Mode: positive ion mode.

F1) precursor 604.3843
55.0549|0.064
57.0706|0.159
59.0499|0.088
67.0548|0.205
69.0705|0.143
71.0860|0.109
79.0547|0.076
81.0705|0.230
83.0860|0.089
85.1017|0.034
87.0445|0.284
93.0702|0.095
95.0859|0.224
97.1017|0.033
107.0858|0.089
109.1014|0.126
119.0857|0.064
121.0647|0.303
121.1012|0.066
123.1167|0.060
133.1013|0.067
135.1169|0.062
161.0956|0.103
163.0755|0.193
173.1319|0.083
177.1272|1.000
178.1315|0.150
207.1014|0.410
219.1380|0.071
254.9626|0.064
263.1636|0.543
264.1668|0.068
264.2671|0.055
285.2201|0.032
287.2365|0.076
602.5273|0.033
[M+NH4]+ of C34H50O8; probably Cc1cc(CCC(=O)OCCOCCOCCOC(=O)CCc2cc(C)c(O)c(C(C)(C)C)c2)cc(C(C)(C)C)c1O or a near isomer. Likely class: Benzene and substituted derivatives. Confidence 0.75. Eluted at 4.1 min.
Ranked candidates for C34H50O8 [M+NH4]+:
  Cc1cc(CCC(=O)OCCOCCOCCOC(=O)CCc2cc(C)c(O)c(C(C)(C)C)c2)cc(C(C)(C)C)c1O: 0.43
  Cc1cc(O)c(C(C)(C)C)cc1CCC(=O)OCCOCCOCCOC(=O)CCc1cc(C)c(O)c(C(C)(C)C)c1: 0.03
  Cc1cc(O)c(C(C)(C)C)cc1CCC(=O)OCCOCCOCCOC(=O)CCc1cc(C(C)(C)C)c(O)cc1C: 0.03
  not listed: 0.51

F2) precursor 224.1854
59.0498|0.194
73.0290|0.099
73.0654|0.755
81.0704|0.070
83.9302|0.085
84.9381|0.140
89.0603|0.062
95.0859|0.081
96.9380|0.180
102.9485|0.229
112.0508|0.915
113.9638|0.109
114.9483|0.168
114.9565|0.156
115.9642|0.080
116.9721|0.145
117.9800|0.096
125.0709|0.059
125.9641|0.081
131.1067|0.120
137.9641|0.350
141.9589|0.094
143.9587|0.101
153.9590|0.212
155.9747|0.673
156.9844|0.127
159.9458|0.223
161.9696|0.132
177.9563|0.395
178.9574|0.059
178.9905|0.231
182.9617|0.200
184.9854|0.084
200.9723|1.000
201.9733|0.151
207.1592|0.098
Likely formula C10H22O4 ([M+NH4]+, ion C10H26NO4+). Some main peaks are unassigned, so the spectrum may be mixed. Eluted at 4.1 min.

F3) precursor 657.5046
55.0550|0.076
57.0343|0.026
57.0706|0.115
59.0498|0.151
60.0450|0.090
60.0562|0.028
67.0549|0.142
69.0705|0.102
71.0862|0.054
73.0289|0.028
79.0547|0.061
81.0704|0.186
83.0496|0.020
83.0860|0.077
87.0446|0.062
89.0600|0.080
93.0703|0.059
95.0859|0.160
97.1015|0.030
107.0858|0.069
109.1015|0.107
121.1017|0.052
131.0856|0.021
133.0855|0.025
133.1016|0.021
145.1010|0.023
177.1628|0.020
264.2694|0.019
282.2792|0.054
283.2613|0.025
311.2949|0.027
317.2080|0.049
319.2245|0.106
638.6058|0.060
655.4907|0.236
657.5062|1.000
The ion is C39H70NaO6+. This scan alone may not settle the call. Confidence 0.94. Eluted at 4.1 min.

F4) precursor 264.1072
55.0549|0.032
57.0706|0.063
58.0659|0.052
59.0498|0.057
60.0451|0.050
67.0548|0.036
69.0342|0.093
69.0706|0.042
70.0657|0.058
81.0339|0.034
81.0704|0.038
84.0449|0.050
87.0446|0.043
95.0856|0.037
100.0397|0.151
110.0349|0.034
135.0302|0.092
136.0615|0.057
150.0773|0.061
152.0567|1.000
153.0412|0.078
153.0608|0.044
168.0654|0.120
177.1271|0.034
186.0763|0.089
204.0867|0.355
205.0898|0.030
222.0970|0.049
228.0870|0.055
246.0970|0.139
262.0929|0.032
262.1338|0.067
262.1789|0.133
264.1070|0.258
Neutral losses: H2O to 246.0970, C2H4O2 to 204.0867. Best ion formula, uncertain: C10H18NO7+. The call may need more than this one scan. Eluted at 4.2 min.

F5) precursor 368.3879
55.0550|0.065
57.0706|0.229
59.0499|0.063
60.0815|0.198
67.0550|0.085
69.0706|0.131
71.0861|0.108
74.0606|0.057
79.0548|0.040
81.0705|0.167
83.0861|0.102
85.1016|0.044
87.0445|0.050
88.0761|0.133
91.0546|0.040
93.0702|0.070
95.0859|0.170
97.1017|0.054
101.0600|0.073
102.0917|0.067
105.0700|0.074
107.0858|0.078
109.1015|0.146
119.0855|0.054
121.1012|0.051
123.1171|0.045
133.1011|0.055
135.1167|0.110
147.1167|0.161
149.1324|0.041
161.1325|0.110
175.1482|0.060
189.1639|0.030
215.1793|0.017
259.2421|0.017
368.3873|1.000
Best ion formula, uncertain: C24H50NO+. This scan alone may not settle the call. Confidence 0.75. Eluted at 4.2 min.

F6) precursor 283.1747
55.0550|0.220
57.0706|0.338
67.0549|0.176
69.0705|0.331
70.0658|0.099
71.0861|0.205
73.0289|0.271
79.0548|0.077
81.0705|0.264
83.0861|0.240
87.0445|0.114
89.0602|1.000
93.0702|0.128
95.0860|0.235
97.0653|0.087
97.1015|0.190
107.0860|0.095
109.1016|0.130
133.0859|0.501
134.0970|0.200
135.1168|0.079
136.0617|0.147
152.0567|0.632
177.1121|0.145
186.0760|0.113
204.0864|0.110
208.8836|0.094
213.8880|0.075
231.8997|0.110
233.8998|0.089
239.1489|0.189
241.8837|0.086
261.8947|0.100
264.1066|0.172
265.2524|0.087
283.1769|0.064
[M+H]+ of C12H26O7; best candidate, uncertain: Hexaethylene glycol, OCCOCCOCCOCCOCCOCCO. Confidence 0.58. Eluted at 4.2 min.
Ranked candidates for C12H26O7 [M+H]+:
  Hexaethylene glycol, OCCOCCOCCOCCOCCOCCO: 0.58
  not listed: 0.42

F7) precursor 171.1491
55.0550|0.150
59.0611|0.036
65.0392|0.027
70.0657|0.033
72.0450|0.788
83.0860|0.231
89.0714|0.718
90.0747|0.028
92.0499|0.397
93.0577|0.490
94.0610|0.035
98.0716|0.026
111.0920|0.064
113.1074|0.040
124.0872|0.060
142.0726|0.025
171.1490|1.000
Likely formula C9H18N2O ([M+H]+, ion C9H19N2O+). Confidence 0.89. Eluted at 4.2 min.
Ranked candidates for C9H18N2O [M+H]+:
  3-Cyclohexyl-1,1-dimethylurea, CN(C)C(=O)NC1CCCCC1: 0.36
  not listed: 0.64

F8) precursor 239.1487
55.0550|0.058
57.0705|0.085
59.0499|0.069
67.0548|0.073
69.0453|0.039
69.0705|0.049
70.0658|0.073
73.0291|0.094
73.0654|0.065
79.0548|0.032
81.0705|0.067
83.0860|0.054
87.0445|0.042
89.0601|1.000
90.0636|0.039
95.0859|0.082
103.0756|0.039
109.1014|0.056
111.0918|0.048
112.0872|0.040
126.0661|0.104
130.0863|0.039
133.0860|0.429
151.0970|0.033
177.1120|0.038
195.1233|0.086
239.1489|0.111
[M+H]+ of C10H22O6; best candidate, uncertain: pentaethylene glycol, OCCOCCOCCOCCOCCO. Confidence 0.61. Eluted at 4.2 min.
Ranked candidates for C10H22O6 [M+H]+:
  pentaethylene glycol, OCCOCCOCCOCCOCCO: 0.61
  not listed: 0.39

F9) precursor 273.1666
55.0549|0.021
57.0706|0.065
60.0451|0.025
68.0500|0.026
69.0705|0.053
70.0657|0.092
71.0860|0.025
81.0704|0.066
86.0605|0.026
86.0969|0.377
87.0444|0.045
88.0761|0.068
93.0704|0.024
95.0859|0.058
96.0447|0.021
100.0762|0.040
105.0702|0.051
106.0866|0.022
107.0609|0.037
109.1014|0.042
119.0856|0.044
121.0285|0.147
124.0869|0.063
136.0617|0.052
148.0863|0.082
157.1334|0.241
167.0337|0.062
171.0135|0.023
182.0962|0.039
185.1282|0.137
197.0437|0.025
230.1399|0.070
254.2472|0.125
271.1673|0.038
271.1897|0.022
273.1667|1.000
Fragments with one fitting formula: 124.0869 C6H10N3+, 119.0856 C9H11+, 105.0702 C8H9+, 95.0859 C7H11+, 81.0704 C6H9+, 70.0657 C4H8N+, 69.0705 C5H9+, 57.0706 C4H9+. Often a marker: 70.0657 (proline immonium); isomers are possible. No formula scored well. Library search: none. Eluted at 4.2 min.

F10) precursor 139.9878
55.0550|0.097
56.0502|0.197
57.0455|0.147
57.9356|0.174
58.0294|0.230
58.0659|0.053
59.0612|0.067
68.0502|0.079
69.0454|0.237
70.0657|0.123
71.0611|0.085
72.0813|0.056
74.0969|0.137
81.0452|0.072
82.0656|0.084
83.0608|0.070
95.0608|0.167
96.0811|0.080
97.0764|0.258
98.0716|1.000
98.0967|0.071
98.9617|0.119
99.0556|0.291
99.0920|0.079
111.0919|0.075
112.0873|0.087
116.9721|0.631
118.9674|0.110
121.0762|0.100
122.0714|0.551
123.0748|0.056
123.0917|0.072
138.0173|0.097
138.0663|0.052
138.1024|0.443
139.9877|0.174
No formula scored well. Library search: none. Eluted at 4.2 min.

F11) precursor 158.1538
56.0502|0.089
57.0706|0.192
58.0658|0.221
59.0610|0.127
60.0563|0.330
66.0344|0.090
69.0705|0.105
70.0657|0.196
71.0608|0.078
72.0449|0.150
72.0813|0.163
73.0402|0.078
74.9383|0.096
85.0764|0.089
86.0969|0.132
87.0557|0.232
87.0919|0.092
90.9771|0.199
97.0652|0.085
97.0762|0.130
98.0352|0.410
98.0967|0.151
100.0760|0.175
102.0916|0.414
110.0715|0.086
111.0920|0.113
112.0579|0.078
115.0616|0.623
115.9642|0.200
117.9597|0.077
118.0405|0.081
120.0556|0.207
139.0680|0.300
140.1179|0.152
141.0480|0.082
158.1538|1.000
Neutral losses: C4H8 to 102.0916. Likely formula C9H19NO ([M+H]+, ion C9H20NO+). Eluted at 4.2 min.

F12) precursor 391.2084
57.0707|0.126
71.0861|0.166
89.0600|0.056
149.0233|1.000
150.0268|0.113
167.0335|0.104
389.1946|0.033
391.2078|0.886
Fragments with one fitting formula: 89.0600 C4H9O2+, 71.0861 C5H11+. Ranked ion formulas (unconfirmed): C20H32NaO6+ (71% of fragment height). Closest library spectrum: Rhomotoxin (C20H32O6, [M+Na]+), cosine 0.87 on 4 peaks; too weak to name it. Eluted at 4.2 min.

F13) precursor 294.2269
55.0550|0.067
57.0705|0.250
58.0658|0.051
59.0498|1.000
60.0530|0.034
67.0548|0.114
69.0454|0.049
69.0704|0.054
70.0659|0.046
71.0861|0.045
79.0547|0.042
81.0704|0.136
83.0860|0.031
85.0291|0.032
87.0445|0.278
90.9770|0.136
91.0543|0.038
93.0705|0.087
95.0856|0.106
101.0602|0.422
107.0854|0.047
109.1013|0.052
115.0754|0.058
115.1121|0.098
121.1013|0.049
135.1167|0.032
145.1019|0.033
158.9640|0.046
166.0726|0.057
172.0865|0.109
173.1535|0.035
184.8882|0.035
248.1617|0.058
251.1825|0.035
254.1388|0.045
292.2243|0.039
Best ion formula, uncertain: C14H32NO5+. This scan alone may not settle the call. Confidence 0.81. Eluted at 4.2 min.

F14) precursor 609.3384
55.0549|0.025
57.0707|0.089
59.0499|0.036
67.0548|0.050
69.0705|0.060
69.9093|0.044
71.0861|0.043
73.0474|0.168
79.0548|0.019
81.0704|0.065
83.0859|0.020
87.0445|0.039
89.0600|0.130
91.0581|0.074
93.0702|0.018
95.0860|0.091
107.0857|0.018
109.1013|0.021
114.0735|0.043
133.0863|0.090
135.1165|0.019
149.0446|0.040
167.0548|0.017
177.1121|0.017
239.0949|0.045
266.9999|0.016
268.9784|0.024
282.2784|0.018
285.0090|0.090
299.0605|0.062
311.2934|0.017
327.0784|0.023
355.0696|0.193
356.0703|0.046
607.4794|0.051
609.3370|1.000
Reads as siloxane background ion. Confidence 0.95. Eluted at 4.2 min.

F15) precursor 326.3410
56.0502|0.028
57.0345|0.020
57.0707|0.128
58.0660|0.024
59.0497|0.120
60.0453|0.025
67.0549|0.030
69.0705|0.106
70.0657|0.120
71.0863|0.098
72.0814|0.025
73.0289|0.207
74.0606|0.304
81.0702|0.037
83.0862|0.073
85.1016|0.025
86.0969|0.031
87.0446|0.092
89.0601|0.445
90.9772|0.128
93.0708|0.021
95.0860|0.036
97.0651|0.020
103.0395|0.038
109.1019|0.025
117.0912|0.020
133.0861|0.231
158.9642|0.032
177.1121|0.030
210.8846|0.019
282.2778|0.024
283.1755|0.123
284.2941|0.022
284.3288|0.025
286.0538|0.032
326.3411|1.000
The ion is C21H44NO+. This scan alone may not settle the call. Eluted at 4.2 min.

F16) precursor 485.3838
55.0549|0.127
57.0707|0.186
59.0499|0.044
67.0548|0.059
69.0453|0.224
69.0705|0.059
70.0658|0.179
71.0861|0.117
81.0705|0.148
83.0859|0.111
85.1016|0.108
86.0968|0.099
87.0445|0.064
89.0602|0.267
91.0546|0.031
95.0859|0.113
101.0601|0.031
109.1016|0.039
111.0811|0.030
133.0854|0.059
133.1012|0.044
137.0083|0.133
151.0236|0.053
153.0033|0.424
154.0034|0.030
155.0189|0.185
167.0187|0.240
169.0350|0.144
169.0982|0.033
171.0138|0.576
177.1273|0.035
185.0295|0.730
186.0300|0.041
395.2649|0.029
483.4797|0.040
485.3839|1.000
Fragments with one fitting formula: 95.0859 C7H11+, 89.0602 C4H9O2+, 83.0859 C6H11+, 81.0705 C6H9+, 71.0861 C5H11+, 70.0658 C4H8N+, 69.0453 C3H5N2+, 55.0549 C4H7+. Often a marker: 89.0602 (polyethylene glycol unit), 70.0658 (proline immonium); isomers are possible. No formula scored well. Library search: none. Eluted at 4.2 min.

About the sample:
Instrument: Q Exactive
Method: C8 column, positive mode, Q Exactive
Run type: blank
Data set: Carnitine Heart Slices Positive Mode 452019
